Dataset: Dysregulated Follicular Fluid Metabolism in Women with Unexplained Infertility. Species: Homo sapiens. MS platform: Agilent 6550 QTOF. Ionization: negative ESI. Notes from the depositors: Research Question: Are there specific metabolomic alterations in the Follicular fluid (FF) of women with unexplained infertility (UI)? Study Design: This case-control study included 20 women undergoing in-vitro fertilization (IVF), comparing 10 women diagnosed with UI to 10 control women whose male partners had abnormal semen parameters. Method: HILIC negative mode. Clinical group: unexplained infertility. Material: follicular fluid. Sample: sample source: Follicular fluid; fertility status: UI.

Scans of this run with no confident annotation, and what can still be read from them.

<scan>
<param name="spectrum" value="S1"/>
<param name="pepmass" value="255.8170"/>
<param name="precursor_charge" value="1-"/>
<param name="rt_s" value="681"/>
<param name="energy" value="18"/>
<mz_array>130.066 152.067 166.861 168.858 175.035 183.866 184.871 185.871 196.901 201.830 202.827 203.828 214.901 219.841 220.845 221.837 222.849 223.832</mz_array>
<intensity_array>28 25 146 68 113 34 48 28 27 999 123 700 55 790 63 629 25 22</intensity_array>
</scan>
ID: Reads as inorganic or metal-containing ion. (p = 0.80)

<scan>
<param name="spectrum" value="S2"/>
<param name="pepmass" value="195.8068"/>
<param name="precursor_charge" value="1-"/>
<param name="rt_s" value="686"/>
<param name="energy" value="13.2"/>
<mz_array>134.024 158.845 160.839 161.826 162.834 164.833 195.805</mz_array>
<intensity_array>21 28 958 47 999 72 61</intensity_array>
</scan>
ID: Reads as inorganic or metal-containing ion. (p = 0.80)

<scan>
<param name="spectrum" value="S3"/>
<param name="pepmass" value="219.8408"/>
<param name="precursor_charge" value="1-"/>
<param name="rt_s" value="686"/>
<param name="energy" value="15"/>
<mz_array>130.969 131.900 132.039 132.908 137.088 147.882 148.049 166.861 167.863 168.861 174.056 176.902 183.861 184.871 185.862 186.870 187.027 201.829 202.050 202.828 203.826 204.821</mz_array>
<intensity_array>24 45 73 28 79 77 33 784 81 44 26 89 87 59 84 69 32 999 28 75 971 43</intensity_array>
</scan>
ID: Reads as inorganic or metal-containing ion. (p = 0.80)

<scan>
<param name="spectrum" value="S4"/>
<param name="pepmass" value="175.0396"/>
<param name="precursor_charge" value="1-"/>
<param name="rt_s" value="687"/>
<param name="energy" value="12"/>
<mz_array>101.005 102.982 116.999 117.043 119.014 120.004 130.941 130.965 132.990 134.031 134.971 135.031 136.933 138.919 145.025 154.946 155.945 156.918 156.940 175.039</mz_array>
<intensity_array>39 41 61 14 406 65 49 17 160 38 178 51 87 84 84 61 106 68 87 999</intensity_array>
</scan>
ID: Best ion formula, uncertain: C10H7O3-. A better scan would help confirm this.

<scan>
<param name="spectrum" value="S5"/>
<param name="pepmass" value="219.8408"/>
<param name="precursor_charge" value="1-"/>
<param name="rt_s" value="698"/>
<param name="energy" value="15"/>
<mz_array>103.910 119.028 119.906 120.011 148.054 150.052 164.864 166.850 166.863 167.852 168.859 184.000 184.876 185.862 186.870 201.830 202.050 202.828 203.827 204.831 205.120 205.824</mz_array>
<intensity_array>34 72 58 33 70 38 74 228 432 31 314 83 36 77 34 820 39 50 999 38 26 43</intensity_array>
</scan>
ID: Reads as inorganic or metal-containing ion. (p = 0.80)

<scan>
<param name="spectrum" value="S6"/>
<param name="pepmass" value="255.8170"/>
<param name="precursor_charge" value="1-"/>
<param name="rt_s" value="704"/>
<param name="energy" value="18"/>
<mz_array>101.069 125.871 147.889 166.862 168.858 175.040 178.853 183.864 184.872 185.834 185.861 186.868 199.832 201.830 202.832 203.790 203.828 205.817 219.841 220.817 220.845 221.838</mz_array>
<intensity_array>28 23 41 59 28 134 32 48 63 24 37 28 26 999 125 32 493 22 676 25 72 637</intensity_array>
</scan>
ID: Reads as inorganic or metal-containing ion. (p = 0.80)

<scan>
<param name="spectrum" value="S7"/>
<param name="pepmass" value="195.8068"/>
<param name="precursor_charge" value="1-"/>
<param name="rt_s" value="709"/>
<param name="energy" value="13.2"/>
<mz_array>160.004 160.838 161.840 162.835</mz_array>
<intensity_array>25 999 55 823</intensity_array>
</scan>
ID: Reads as inorganic or metal-containing ion. (p = 0.80)

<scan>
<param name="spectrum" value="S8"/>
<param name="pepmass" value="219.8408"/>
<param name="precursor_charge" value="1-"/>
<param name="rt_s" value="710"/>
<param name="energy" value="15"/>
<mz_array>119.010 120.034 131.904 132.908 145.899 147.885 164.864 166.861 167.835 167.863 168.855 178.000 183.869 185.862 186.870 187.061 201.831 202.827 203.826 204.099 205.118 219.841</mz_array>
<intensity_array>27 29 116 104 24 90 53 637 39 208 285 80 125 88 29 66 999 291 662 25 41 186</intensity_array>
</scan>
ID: Reads as inorganic or metal-containing ion. (p = 0.80)

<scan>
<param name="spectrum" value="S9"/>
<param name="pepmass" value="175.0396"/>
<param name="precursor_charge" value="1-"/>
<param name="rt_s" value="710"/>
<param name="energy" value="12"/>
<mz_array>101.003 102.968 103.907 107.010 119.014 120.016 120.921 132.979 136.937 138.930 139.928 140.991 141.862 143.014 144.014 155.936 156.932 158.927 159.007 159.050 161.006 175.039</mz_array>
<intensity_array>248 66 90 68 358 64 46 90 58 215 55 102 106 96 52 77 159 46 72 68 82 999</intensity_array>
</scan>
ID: Ion formula C10H7O3-; adduct and structure open. A better scan would help confirm this.

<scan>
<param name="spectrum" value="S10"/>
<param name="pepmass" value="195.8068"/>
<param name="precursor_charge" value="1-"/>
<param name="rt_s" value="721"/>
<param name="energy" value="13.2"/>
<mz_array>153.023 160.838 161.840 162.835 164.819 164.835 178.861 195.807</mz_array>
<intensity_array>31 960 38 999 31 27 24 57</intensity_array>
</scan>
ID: Reads as inorganic or metal-containing ion. (p = 0.80)

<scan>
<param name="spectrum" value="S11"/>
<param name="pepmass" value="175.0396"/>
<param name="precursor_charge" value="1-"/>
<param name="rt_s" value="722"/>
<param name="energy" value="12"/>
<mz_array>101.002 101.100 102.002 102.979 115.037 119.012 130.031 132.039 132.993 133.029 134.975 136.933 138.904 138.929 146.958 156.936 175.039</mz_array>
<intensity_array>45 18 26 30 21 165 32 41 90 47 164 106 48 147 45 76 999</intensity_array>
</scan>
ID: Best ion formula, uncertain: C10H7O3-. A better scan would help confirm this.

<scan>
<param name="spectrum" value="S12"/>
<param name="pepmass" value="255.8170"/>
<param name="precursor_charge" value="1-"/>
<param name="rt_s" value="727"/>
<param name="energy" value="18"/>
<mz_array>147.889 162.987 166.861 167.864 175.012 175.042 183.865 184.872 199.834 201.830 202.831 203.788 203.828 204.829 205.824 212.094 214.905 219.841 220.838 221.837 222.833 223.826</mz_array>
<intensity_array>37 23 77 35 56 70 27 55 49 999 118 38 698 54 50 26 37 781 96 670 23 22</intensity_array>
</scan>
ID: Reads as inorganic or metal-containing ion. (p = 0.80)

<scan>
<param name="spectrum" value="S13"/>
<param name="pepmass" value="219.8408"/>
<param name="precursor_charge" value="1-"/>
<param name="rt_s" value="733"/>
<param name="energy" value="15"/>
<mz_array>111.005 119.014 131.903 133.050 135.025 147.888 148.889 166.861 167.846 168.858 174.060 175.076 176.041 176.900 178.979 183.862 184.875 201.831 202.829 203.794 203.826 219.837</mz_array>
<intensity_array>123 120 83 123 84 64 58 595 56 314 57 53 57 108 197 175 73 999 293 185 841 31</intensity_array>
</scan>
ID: Reads as inorganic or metal-containing ion. (p = 0.80)

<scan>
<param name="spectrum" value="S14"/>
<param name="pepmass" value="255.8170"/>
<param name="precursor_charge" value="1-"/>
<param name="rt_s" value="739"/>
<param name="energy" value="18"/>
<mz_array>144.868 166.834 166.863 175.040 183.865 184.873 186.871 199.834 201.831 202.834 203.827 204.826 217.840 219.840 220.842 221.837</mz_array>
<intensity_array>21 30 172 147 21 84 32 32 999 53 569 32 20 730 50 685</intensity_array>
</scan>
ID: Reads as inorganic or metal-containing ion. (p = 0.80)

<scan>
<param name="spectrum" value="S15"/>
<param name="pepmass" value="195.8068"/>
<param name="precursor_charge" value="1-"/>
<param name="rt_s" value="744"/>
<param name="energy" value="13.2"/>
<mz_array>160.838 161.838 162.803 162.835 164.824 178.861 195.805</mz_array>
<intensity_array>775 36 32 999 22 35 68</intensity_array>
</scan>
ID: Reads as inorganic or metal-containing ion. (p = 0.80)

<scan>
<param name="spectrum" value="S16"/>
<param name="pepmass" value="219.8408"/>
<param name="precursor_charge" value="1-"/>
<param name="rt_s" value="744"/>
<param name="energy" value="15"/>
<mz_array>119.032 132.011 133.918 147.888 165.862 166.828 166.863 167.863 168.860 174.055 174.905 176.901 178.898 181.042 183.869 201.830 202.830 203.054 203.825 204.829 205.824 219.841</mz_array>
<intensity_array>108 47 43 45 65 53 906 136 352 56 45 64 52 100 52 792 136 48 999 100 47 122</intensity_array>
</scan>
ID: Reads as inorganic or metal-containing ion. (p = 0.80)

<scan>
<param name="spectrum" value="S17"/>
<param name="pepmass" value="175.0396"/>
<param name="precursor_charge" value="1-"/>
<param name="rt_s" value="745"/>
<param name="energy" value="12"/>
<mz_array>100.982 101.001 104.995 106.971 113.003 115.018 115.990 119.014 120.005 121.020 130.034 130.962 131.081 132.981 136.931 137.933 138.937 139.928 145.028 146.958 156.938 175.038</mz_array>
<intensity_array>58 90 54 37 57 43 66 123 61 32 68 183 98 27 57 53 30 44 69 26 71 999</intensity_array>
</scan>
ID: Best ion formula, uncertain: C10H7O3-. A better scan would help confirm this.

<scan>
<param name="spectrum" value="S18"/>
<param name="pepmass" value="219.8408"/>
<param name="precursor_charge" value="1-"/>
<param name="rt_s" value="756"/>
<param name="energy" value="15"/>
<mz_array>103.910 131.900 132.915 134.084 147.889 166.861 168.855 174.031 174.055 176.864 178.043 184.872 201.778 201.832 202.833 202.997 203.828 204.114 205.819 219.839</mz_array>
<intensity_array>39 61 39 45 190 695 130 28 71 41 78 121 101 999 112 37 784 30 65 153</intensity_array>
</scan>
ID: Reads as inorganic or metal-containing ion. (p = 0.80)

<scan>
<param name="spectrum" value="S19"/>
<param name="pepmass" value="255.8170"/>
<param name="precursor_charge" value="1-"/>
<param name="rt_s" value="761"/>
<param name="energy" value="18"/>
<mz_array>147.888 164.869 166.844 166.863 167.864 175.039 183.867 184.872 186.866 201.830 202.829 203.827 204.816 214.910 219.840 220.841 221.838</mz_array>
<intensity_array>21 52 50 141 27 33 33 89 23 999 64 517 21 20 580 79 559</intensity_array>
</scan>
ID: Reads as inorganic or metal-containing ion. (p = 0.80)

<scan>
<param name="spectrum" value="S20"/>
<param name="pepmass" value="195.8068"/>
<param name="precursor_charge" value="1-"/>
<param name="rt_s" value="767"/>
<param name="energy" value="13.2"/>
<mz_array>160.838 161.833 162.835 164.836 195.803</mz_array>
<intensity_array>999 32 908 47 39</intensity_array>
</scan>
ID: Reads as inorganic or metal-containing ion. (p = 0.80)

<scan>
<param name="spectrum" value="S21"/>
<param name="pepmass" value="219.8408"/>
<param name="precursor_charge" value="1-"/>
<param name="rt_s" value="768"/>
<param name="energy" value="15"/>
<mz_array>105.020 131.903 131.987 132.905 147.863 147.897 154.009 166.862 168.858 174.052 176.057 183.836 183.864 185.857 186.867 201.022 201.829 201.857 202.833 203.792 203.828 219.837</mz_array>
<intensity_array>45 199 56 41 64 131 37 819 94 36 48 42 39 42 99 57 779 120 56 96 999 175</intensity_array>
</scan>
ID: Reads as inorganic or metal-containing ion. (p = 0.80)

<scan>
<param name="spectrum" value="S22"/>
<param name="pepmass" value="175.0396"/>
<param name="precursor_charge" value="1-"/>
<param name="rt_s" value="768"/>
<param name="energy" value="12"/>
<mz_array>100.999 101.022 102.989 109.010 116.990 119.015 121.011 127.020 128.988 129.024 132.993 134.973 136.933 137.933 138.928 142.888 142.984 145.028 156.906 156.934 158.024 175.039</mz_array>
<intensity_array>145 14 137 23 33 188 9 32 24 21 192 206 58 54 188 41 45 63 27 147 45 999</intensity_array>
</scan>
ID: Ion formula C10H7O3-; adduct and structure open. A better scan would help confirm this.
